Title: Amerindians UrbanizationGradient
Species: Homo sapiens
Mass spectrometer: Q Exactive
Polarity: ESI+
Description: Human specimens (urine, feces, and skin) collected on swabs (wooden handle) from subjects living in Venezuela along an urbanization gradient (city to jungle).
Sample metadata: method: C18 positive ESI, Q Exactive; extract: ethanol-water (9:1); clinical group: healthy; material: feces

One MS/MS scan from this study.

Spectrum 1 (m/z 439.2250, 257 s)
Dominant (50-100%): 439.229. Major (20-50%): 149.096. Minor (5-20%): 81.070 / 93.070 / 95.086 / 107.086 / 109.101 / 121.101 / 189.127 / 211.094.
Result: Small ions: 109.101 C8H13+, 107.086 C8H11+, 95.086 C7H11+, 93.070 C7H9+, 81.070 C6H9+. Formula: undetermined. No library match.
